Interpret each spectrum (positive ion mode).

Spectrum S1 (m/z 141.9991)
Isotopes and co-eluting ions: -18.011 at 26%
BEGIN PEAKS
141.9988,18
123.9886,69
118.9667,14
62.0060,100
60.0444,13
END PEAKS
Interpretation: Mass differences fit H2O to 123.9886. Ion formula probably C2H8NO2S2+. Confidence 0.62. It comes off at 7.4 min. Energy setting: 40.
Possible structures for C2H7NO2S2 [M+H]+ (probability): [hydroxysulfonothioyl(methyl)amino]methane, CN(C)S(=O)(O)=S 0.14; Thiotaurine, NCCS(=O)(O)=S 0.05; 1-amino-2-sulfinosulfanylethane, NCCSS(=O)O 0.04; something else 0.77

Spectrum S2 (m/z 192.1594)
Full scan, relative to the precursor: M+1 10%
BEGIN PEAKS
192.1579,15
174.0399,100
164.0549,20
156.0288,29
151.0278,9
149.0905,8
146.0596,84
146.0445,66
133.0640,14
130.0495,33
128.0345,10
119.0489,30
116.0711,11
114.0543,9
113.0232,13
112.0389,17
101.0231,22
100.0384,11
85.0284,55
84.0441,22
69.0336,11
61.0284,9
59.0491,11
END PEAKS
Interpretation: Small ions: 61.0284 C2H5O2+, 59.0491 C3H7O+. It comes off at 7.4 min. Energy setting: 40.

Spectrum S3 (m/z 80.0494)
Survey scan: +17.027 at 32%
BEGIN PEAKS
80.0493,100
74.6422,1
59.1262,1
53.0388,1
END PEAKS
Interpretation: Mass differences fit HCN to 53.0388. The ion is C5H6N+. Possibly formed in the source. It comes off at 7.4 min. Energy setting: 40.

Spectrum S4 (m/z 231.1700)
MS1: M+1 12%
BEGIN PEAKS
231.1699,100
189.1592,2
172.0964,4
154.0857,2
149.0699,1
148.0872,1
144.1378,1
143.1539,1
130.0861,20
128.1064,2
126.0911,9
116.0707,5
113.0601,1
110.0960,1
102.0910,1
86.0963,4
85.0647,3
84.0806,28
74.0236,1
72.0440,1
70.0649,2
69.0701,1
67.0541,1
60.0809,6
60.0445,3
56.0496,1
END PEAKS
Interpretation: Mass differences fit C3H9N to 172.0964. [M]+ of C11H23N2O3, probably (5-acetamido-5-carboxypentyl)-trimethylazanium, CC(=O)NC(CCCC[N+](C)(C)C)C(=O)O. Class: Carboxylic acids and derivatives. Confidence 0.74. It comes off at 7.4 min. Energy setting: 40.
Possible structures for C11H23N2O3 [M]+ (probability): (5-acetamido-5-carboxypentyl)-trimethylazanium, CC(=O)NC(CCCC[N+](C)(C)C)C(=O)O 0.74; something else 0.26

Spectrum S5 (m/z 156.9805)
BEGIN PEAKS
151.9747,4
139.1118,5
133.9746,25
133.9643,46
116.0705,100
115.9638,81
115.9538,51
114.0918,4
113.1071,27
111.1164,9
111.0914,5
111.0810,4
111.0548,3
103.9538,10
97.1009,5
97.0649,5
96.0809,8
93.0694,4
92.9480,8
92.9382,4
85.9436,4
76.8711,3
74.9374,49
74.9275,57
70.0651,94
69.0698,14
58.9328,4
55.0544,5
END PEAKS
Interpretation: No annotation. The spectrum may be mixed. It comes off at 7.4 min. Energy setting: 40.

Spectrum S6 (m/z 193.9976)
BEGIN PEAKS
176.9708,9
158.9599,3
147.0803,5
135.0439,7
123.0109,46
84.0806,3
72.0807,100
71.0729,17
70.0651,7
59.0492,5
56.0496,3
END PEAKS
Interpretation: Likely formula CH6O6P2 ([M+NH4]+, ion CH10NO6P2+). Much of the strong signal is not assigned to this ion. The spectrum may be mixed. It comes off at 7.4 min. Energy setting: 40.

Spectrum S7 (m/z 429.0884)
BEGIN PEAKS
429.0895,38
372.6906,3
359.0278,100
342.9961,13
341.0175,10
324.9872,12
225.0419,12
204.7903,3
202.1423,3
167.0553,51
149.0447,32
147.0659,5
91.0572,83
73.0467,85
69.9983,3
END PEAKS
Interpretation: Likely siloxane background ion. Confidence 0.95. It comes off at 7.4 min. Energy setting: 40.

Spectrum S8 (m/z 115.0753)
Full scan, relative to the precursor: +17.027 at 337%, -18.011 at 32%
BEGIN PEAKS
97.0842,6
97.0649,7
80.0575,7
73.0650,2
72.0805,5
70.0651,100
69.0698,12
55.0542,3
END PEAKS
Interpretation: Mass differences fit CH2O2 to 69.0698. Small ions: 97.0649 C6H9O+, 70.0651 C4H8N+, 69.0698 C5H9+. It comes off at 7.4 min. Energy setting: 40.

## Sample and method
Instrument: Thermo Q Exactive HF-X Orbitrap
Method: data-dependent MS/MS, positive mode
Run type: pooled QC
Sample: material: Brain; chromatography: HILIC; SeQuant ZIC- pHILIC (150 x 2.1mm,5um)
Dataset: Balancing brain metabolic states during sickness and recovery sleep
